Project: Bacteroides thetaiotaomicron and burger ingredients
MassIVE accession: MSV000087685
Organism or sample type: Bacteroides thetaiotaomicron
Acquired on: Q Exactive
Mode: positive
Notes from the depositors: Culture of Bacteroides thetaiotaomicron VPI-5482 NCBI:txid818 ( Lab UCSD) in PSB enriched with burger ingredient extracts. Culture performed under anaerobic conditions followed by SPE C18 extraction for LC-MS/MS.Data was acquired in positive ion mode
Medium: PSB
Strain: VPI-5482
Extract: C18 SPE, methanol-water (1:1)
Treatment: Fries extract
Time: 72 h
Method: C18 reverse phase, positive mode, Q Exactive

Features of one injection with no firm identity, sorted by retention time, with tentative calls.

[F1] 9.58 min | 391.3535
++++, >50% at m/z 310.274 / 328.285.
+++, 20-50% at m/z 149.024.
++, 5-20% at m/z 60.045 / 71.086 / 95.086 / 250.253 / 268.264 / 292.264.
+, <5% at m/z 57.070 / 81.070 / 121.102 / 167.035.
Low-mass fragments fit 95.086 C7H11+, 71.086 C5H11+, 60.045 C2H6NO+.

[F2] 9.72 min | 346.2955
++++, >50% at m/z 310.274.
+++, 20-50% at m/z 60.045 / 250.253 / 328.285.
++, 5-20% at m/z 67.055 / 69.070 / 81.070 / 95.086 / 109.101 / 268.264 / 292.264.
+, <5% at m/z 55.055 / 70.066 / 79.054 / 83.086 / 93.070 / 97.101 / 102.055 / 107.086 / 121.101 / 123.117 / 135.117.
Likely formula C19H39NO4 ([M+H]+, ion C19H40NO4+).
Peak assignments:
328.285 C19H38NO3+ (H2O lost)
310.274 C19H36NO2+ (2 H2O lost)
292.264 C19H34NO+ (3 H2O lost)
268.264 C17H34NO+ (C2H6O3 lost)
250.253 C17H32N+ (C2H8O4 lost)
121.101 C9H13+
109.101 C8H13+
95.086 C7H11+
83.086 C6H11+
81.070 C6H9+
69.070 C5H9+
67.055 C5H7+
60.045 C2H6NO+

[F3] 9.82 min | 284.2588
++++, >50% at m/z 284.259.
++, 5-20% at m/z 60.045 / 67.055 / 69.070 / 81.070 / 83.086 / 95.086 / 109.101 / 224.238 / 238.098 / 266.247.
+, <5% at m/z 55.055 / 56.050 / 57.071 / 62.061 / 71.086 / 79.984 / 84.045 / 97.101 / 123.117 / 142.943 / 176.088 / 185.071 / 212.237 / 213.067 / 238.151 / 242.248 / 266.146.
Likely the lipid Cer 17:0;O2 (C17H35NO3, [M+H-H2O]+).
Peak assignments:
284.259 precursor
266.247 C17H32NO+ (H2O lost)
242.248 C15H32NO+ (C2H2O lost)
224.238 C15H30N+ (C2H4O2 lost)
212.237 C14H30N+ (C3H4O2 lost)
123.117 C9H15+ (C8H19NO2 lost)
109.101 C8H13+ (C9H21NO2 lost)
97.101 C7H13+ (C10H21NO2 lost)
95.086 C7H11+ (C10H23NO2 lost)
84.045 C4H6NO+
83.086 C6H11+
81.070 C6H9+
71.086 C5H11+
69.070 C5H9+
67.055 C5H7+
62.061 C2H8NO+
60.045 C2H6NO+
57.071 C4H9+
56.050 C3H6N+
55.055 C4H7+
